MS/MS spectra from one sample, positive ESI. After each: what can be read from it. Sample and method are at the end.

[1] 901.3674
901.3675 | 100 (precursor)
557.2240 | 12 (C26H37O13+)
539.2095 | 19
471.1840 | 11 (C20H32NaO11+)
453.1744 | 29 (C20H30NaO10+)
367.1367 | 55 (C16H24NaO8+)
299.1097 | 14
281.0993 | 84
213.0745 | 9 (C8H14NaO5+)
195.0629 | 47 (C8H12NaO4+)
Interpretation: Ion formula C40H62NaO21+; adduct and structure open. Likely class: Carboxylic acids and derivatives. Estimated probability 0.96. Elutes at 5.9 min.

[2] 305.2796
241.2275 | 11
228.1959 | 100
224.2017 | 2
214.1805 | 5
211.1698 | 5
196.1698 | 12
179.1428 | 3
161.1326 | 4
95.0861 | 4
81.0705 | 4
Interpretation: Ranked ion formulas (unconfirmed): C16H37N2O3+ (64% of fragment height). The first would be C16H36N2O3 as [M+H]+. Under C16H37N2O3+: main product ions: 241.2275 C14H29N2O+, 228.1959 C13H26NO2+, 95.0861 C7H11+, 81.0705 C6H9+. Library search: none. Elutes at 8.1 min.

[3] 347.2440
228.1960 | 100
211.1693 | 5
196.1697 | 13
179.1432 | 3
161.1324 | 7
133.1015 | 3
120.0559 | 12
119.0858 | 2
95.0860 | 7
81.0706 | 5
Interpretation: Ranked ion formulas (unconfirmed): C19H31N4O2+ (100% of fragment height). The first would be C19H30N4O2 as [M+H]+. Under C19H31N4O2+: main product ions: 228.1960 C13H26NO2+, 211.1693 C13H23O2+, 196.1697 C12H22NO+, 161.1324 C12H17+, 120.0559 C6H6N3+, 95.0860 C7H11+, 81.0706 C6H9+. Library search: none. Elutes at 9.1 min.

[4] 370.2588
241.1070 | 65 (C12H17O5+)
223.0965 | 14
177.0910 | 100 (C11H13O2+)
149.0961 | 66 (C10H13O+)
149.0600 | 12 (C9H9O2+)
135.0805 | 19 (C9H11O+)
133.0649 | 39 (C9H9O+)
121.0650 | 16 (C8H9O+)
105.0702 | 11 (C8H9+)
103.0394 | 42 (C4H7O3+)
Interpretation: Ion C20H36NO5+, likely [M+NH4]+ of C20H32O5; structure open. Estimated probability 0.85. Elutes at 6.0 min.
Possible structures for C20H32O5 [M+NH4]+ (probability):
  CC(C)(C)CC(C)(C)c1ccc(OCCOCCOCC(=O)O)cc1 (in silico) (0.13)
  CCCCCC(C)(C)c1ccc(OCCOCCOCC(=O)O)cc1 (0.10)
  2-[2-[2-(4-octylphenoxy)ethoxy]ethoxy]acetic acid, CCCCCCCCc1ccc(OCCOCCOCC(=O)O)cc1 (0.03)
  not listed (0.74)

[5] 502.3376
373.1855 | 51 (C18H29O8+)
277.2169 | 19 (C18H29O2+)
241.1434 | 35 (C13H21O4+)
165.0910 | 25 (C10H13O2+)
135.0806 | 22 (C9H11O+)
131.0704 | 42 (C6H11O3+)
121.0651 | 33 (C8H9O+)
103.0394 | 100 (C4H7O3+)
89.0602 | 19 (C4H9O2+)
87.0446 | 49 (C4H7O2+)
Interpretation: [M+NH4]+ of C26H44O8; best candidate, uncertain: CC(C)(C)CC(C)(C)c1ccc(OCCOCCOCCOCCOCCOCC(=O)O)cc1. Estimated probability 0.59. Elutes at 6.4 min.
Possible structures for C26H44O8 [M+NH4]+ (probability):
  CC(C)(C)CC(C)(C)c1ccc(OCCOCCOCCOCCOCCOCC(=O)O)cc1 (0.59)
  CCCCCCCCc1ccc(OCCOCCOCCOCCOCCOCC(=O)O)cc1 (0.12)
  CCCCCC(C)(C)c1ccc(OCCOCCOCCOCCOCCOCC(=O)O)cc1 (0.03)
  not listed (0.26)

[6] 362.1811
362.1797 | 1 (precursor)
345.1545 | 23 (C16H25O8+ loss of NH3)
259.1178 | 19 (C12H19O6+)
241.1070 | 12 (C12H17O5+)
191.0913 | 2
173.0810 | 10 (C8H13O4+)
155.0704 | 100 (C8H11O3+)
95.0168 | 1
87.0446 | 16 (C4H7O2+)
Interpretation: [M+NH4]+ of C16H24O8; best candidate, uncertain: CC1CC(=O)OC(C)CC(=O)OC(C)CC(=O)OC(C)CC(=O)O1. Estimated probability 0.60. Elutes at 7.8 min.
Possible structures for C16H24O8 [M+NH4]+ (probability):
  CC1CC(=O)OC(C)CC(=O)OC(C)CC(=O)OC(C)CC(=O)O1 (0.60)
  not listed (0.40)

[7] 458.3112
329.1596 | 80 (C16H25O7+)
265.1438 | 26
197.1173 | 69 (C11H17O3+)
177.0910 | 23 (C11H13O2+)
165.0913 | 28 (C10H13O2+)
135.0806 | 46 (C9H11O+)
121.0650 | 52 (C8H9O+)
103.0394 | 100 (C4H7O3+)
89.0602 | 24
87.0446 | 68 (C4H7O2+)
Interpretation: Ion C24H44NO7+, likely [M+NH4]+ of C24H40O7; structure open. Estimated probability 0.83. Elutes at 6.3 min.
Possible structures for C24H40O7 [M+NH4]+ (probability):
  CC(C)(C)CC(C)(C)c1ccc(OCCOCCOCCOCCOCC(=O)O)cc1 (in silico) (0.12)
  CCCCCC(C)(C)c1ccc(OCCOCCOCCOCCOCC(=O)O)cc1 (0.10)
  not listed (0.78)

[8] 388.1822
371.1561 | 43 (C15H31O6S2+ loss of NH3)
353.1451 | 82 (C15H29O5S2+ loss of H2O + NH3)
193.1433 | 13 (C9H21O4+)
179.0195 | 16 (C6H11O2S2+)
173.1181 | 8 (C9H17O3+)
161.0095 | 9
122.9934 | 11
117.0913 | 39 (C6H13O2+)
115.0756 | 24 (C6H11O2+)
104.9831 | 100
Interpretation: Ion C15H34NO6S2+, likely [M+NH4]+ of C15H30O6S2; structure open. Estimated probability 0.89. Elutes at 6.0 min.

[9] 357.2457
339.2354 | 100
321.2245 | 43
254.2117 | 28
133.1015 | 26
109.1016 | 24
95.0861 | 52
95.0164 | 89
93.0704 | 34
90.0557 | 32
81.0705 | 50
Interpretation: Neutral losses: H2O to 339.2354, 2 H2O to 321.2245. Low-mass fragments fit 133.1015 C10H13+, 109.1016 C8H13+, 95.0861 C7H11+, 93.0704 C7H9+, 90.0557 C3H8NO2+, 81.0705 C6H9+. No confident formula. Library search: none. Elutes at 7.7 min.

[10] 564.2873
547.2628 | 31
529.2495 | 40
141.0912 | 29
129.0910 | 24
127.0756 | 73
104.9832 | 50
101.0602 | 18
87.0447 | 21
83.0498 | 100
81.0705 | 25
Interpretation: Neutral losses: NH3 to 547.2628. Low-mass fragments fit 141.0912 C8H13O2+, 129.0910 C7H13O2+, 127.0756 C7H11O2+, 101.0602 C5H9O2+, 87.0447 C4H7O2+, 83.0498 C5H7O+, 81.0705 C6H9+. No confident formula. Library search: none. Elutes at 6.2 min.

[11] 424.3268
407.3022 | 10 (C21H43O7+ loss of NH3)
229.1436 | 37 (C12H21O4+)
215.1650 | 6 (C12H23O3+)
157.1224 | 100 (C9H17O2+)
117.0915 | 16 (C6H13O2+)
115.0757 | 35 (C6H11O2+)
101.0964 | 6 (C6H13O+)
99.0809 | 37 (C6H11O+)
97.0655 | 6 (C6H9O+)
81.0704 | 14 (C6H9+)
Interpretation: [M+NH4]+ of C21H42O7; best candidate, uncertain: C=CCOCC(C)OCC(C)OCC(C)OCC(C)OCC(C)OCC(C)O. Likely class: Organooxygen compounds. Estimated probability 0.61. Elutes at 8.7 min.
Possible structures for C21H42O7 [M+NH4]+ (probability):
  C=CCOCC(C)OCC(C)OCC(C)OCC(C)OCC(C)OCC(C)O (0.61)
  not listed (0.39)

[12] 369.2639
319.2278 | 49 (C20H31O3+ loss of CH6O2)
291.1963 | 29 (C18H27O3+ loss of C3H10O2)
273.1849 | 100 (C18H25O2+ loss of C3H12O3)
255.1746 | 36 (C18H23O+)
135.1169 | 26 (C10H15+)
121.1013 | 32 (C9H13+)
107.0859 | 35 (C8H11+)
93.0704 | 28 (C7H9+)
85.0654 | 72 (C5H9O+)
81.0706 | 26 (C6H9+)
Interpretation: Ion C21H37O5+, likely [M+H]+ of C21H36O5; structure open. Estimated probability 0.83. Elutes at 5.9 min.

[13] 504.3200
424.3637 | 3
407.3368 | 100 (C22H47O6+ loss of H3NO3S)
257.2472 | 7 (C16H33O2+)
239.1489 | 24 (C10H23O6+)
177.1122 | 11 (C8H17O4+)
151.0964 | 4
133.0860 | 48 (C6H13O3+)
97.1018 | 3
89.0603 | 80 (C4H9O2+)
85.1018 | 14 (C6H13+)
Interpretation: [M+NH4]+ of C22H46O9S; probably C12-alkyl-5-ethoxy-sulfate, CCCCCCCCCCCCOCCOCCOCCOCCOCCOS(=O)(=O)O or a near isomer. Estimated probability 0.74. Elutes at 7.2 min.
Possible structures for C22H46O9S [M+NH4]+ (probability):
  C12-alkyl-5-ethoxy-sulfate, CCCCCCCCCCCCOCCOCCOCCOCCOCCOS(=O)(=O)O (0.74)
  not listed (0.26)

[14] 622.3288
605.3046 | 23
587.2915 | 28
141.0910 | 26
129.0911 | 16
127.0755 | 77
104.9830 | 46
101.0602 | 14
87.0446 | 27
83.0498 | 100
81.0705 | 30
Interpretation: Neutral losses: NH3 to 605.3046. Low-mass fragments fit 141.0910 C8H13O2+, 129.0911 C7H13O2+, 127.0755 C7H11O2+, 101.0602 C5H9O2+, 87.0446 C4H7O2+, 83.0498 C5H7O+, 81.0705 C6H9+. No confident formula. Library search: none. Elutes at 7.0 min.

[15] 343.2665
343.2679 | 13 (precursor)
325.2560 | 55 (C20H37OS+ loss of H2O)
118.0322 | 20
109.1015 | 17 (C8H13+)
97.1018 | 12 (C7H13+)
95.0861 | 33 (C7H11+)
95.0164 | 100 (C2H7O2S+)
83.0862 | 12 (C6H11+)
81.0705 | 29 (C6H9+)
77.0060 | 12 (C2H5OS+)
Interpretation: Ion C20H39O2S+, likely [M+H]+ of C20H38O2S; structure open. Estimated probability 0.75. Elutes at 7.7 min.
Possible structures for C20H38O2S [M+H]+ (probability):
  CCCCCC=CCC=CCCCCCCCCS(=O)CCO (in silico) (0.18)
  not listed (0.82)

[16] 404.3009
372.3109 | 8
218.2117 | 14 (C12H28NO2+)
200.2010 | 100 (C12H26NO+)
173.1174 | 12 (C9H17O3+)
155.1070 | 6 (C9H15O2+)
137.0963 | 14 (C9H13O+)
119.0861 | 10 (C9H11+)
111.1173 | 16 (C8H15+)
109.1017 | 14 (C8H13+)
95.0863 | 5 (C7H11+)
Interpretation: Best ion formula, uncertain: C21H42NO6+. Estimated probability 0.64. Elutes at 5.7 min.

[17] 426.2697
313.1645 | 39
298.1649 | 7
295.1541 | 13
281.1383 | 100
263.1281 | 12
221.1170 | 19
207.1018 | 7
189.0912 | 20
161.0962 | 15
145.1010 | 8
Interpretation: Low-mass fragments fit 161.0962 C11H13O+. Ranked ion formulas (unconfirmed): C19H40NO9+ (64% of fragment height). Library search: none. Elutes at 7.3 min.

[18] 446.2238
429.1979 | 16 (C18H37O7S2+ loss of NH3)
411.1873 | 100 (C18H35O6S2+ loss of H2O + NH3)
251.1858 | 10 (C12H27O5+)
237.0616 | 14 (C9H17O3S2+)
179.0199 | 12
175.1329 | 28 (C9H19O3+)
161.0091 | 12
117.0913 | 85 (C6H13O2+)
115.0757 | 32 (C6H11O2+)
104.9831 | 85
Interpretation: Best ion formula, uncertain: C18H40NO7S2+. Estimated probability 0.79. Elutes at 7.0 min.

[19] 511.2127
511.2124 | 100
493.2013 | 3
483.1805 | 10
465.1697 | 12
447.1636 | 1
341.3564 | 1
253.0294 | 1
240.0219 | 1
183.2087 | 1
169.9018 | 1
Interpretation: Ranked ion formulas (unconfirmed): C32H31O6+ (77% of fragment height). Under C32H31O6+: fragments: 493.2013 C32H29O5+, 483.1805 C30H27O6+, 465.1697 C30H25O5+. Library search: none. Elutes at 6.5 min.

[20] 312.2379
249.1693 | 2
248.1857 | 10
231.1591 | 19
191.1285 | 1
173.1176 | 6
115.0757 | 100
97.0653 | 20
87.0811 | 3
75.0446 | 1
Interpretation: Low-mass fragments fit 97.0653 C6H9O+. No confident formula. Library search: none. Elutes at 5.7 min.

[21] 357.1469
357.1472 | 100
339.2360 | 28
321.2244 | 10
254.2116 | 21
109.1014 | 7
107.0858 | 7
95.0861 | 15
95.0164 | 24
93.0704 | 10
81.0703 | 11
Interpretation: Low-mass fragments fit 109.1014 C8H13+, 107.0858 C8H11+, 95.0861 C7H11+, 93.0704 C7H9+, 81.0703 C6H9+. No confident formula. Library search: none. Elutes at 6.8 min.

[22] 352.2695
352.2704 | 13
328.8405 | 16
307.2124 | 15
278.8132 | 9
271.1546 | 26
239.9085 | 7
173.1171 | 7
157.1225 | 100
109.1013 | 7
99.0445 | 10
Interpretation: Neutral losses: C2H7N to 307.2124. Ranked ion formulas (unconfirmed): C17H38NO6+ (53% of fragment height). Under C17H38NO6+: fragments: 307.2124 C15H31O6+, 173.1171 C9H17O3+, 157.1225 C9H17O2+, 109.1013 C8H13+, 99.0445 C5H7O2+. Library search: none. Elutes at 7.8 min.

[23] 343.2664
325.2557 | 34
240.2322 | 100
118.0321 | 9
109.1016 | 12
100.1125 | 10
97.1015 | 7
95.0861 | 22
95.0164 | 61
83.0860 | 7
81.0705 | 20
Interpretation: Ion C20H39O2S+, likely [M+H]+ of C20H38O2S; structure open. Elutes at 8.3 min.

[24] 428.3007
329.2472 | 21
285.1332 | 39 (C14H21O6+)
221.1173 | 58 (C13H17O3+)
153.0909 | 28 (C9H13O2+)
135.0807 | 31 (C9H11O+)
133.0648 | 22 (C9H9O+)
121.0649 | 24 (C8H9O+)
103.0394 | 44 (C4H7O3+)
87.0446 | 100 (C4H7O2+)
85.1017 | 31 (C6H13+)
Interpretation: Tentatively 2-[2-[2-[2-(4-nonylphenoxy)ethoxy]ethoxy]ethoxy]acetic acid, CCCCCCCCCc1ccc(OCCOCCOCCOCC(=O)O)cc1 or a related isomer (C23H38O6, [M+NH4]+). Estimated probability 0.51. Elutes at 6.6 min.
Possible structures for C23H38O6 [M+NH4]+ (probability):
  2-[2-[2-[2-(4-nonylphenoxy)ethoxy]ethoxy]ethoxy]acetic acid, CCCCCCCCCc1ccc(OCCOCCOCCOCC(=O)O)cc1 (0.13)
  CCC(C)CCC(CC)c1ccc(OCCOCCOCCOCC(=O)O)cc1 (0.04)
  not listed (0.83)

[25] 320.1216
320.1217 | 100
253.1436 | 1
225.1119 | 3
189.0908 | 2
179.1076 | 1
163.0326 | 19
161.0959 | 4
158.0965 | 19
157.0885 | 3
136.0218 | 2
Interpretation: Ranked ion formulas (unconfirmed): C19H18N3S+ (59% of fragment height). The first would be C19H17N3S as [M+H]+. Under C19H18N3S+: assigned ions: 163.0326 C8H7N2S+, 158.0965 C11H12N+, 136.0218 C7H6NS+. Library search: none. Elutes at 8.3 min.

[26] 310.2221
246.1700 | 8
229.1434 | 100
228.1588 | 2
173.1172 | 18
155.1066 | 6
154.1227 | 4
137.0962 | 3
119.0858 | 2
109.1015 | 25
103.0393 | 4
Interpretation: Ranked ion formulas (unconfirmed): C14H32NO6+ (84% of fragment height). The first would be C14H28O6 as [M+NH4]+. Under C14H32NO6+: main product ions: 246.1700 C12H24NO4+, 229.1434 C12H21O4+, 155.1066 C9H15O2+, 154.1227 C9H16NO+, 109.1015 C8H13+, 103.0393 C4H7O3+. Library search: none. Elutes at 6.3 min.

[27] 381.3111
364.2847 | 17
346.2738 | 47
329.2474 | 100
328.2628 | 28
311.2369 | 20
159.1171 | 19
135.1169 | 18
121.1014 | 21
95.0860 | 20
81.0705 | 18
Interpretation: Best ion formula, uncertain: C22H41N2O3+. The call may need more than this one scan. Elutes at 9.0 min.

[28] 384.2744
343.1313 | 100
241.1069 | 35 (C12H17O5+)
177.0910 | 70 (C11H13O2+)
149.0962 | 54 (C10H13O+)
149.0598 | 12 (C9H9O2+)
135.0804 | 19 (C9H11O+)
133.0649 | 32 (C9H9O+)
121.0652 | 14 (C8H9O+)
103.0394 | 36 (C4H7O3+)
85.1018 | 35 (C6H13+)
Interpretation: Ion C21H38NO5+, likely [M+NH4]+ of C21H34O5; structure open. Estimated probability 0.87. Elutes at 6.5 min.

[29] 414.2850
285.1331 | 61 (C14H21O6+)
239.1277 | 25 (C13H19O4+)
221.1172 | 64 (C13H17O3+)
165.0910 | 23 (C10H13O2+)
153.0910 | 26 (C9H13O2+)
135.0805 | 36 (C9H11O+)
133.0649 | 20 (C9H9O+)
121.0650 | 29 (C8H9O+)
103.0394 | 48 (C4H7O3+)
87.0446 | 100 (C4H7O2+)
Interpretation: Ion C22H40NO6+, likely [M+NH4]+ of C22H36O6; structure open. Estimated probability 0.87. Elutes at 6.2 min.
Possible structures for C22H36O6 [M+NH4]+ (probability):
  CC(C)(C)CC(C)(C)c1ccc(OCCOCCOCCOCC(=O)O)cc1 (in silico) (0.11)
  2-[2-[2-[2-(4-octylphenoxy)ethoxy]ethoxy]ethoxy]acetic acid, CCCCCCCCc1ccc(OCCOCCOCCOCC(=O)O)cc1 (0.08)
  CCCCCC(C)(C)c1ccc(OCCOCCOCCOCC(=O)O)cc1 (0.05)
  not listed (0.76)

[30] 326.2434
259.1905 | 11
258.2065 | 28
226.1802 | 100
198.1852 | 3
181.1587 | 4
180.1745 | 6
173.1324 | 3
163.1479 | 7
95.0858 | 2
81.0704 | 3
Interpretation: Ranked ion formulas (unconfirmed): C17H32N3O3+ (86% of fragment height). The first would be C17H31N3O3 as [M+H]+. Under C17H32N3O3+: fragments: 258.2065 C14H28NO3+, 226.1802 C13H24NO2+, 181.1587 C12H21O+, 180.1745 C12H22N+, 163.1479 C12H19+. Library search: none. Elutes at 8.7 min.

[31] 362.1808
345.1546 | 100 (C16H25O8+ loss of NH3)
327.2713 | 2
217.1071 | 21 (C10H17O5+)
199.0971 | 3
173.0810 | 30 (C8H13O4+)
155.0703 | 41 (C8H11O3+)
129.0551 | 3
111.0445 | 4 (C6H7O2+)
95.0163 | 2
83.0495 | 3
Interpretation: [M+NH4]+ of C16H24O8; best candidate, uncertain: 1,4,11,14-tetraoxacycloicosane-5,10,15,20-tetrone, O=C1CCCCC(=O)OCCOC(=O)CCCCC(=O)OCCO1. Estimated probability 0.54. Elutes at 7.3 min.
Possible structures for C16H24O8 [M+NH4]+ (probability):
  1,4,11,14-tetraoxacycloicosane-5,10,15,20-tetrone, O=C1CCCCC(=O)OCCOC(=O)CCCCC(=O)OCCO1 (0.54)
  1,6,11,16-tetraoxacycloicosane-2,5,12,15-tetrone, O=C1CCC(=O)OCCCCOC(=O)CCC(=O)OCCCCO1 (0.03)
  not listed (0.43)

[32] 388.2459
343.1881 | 57 (C14H32O7P+ loss of C2H7N)
243.0993 | 100 (C8H20O6P+)
199.0735 | 20 (C6H16O5P+)
143.0103 | 36 (C2H8O5P+)
133.0862 | 14 (C6H13O3+)
101.0966 | 21 (C6H13O+)
98.9849 | 19 (H4O4P+)
90.0555 | 15
89.0604 | 18 (C4H9O2+)
83.0860 | 22 (C6H11+)
Interpretation: Ion C16H39NO7P+, likely [M+NH4]+ of C16H35O7P; structure open. Estimated probability 0.82. Elutes at 7.8 min.
Possible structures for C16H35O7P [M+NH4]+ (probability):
  CCCCOCCOP(=O)(OCCOCC)OCCOCCCC (in silico) (0.10)
  not listed (0.90)

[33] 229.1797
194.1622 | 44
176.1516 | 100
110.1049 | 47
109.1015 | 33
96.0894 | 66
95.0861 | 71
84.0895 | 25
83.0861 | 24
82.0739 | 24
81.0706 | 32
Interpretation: Ion C13H25O3+, likely [M+H]+ of C13H24O3; structure open. Much of the strong signal is not assigned to this ion. Elutes at 8.9 min.

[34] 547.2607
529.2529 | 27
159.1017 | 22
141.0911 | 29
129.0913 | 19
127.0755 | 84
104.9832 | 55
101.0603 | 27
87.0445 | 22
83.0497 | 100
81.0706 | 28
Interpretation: Neutral losses: H2O to 529.2529. Ranked ion formulas (unconfirmed): C23H47O10S2+ (97% of fragment height). The first would be C23H46O10S2 as [M+H]+. Under C23H47O10S2+: fragments: 529.2529 C23H45O9S2+, 159.1017 C8H15O3+, 141.0911 C8H13O2+, 129.0913 C7H13O2+, 127.0755 C7H11O2+, 104.9832 C3H5S2+, 101.0603 C5H9O2+, 87.0445 C4H7O2+, 83.0497 C5H7O+, 81.0706 C6H9+. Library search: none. Elutes at 6.4 min.

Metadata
Instrument: Q Exactive
Sample metadata: method: basic mobile phase; run type: blank
Project: 2D-DOM I
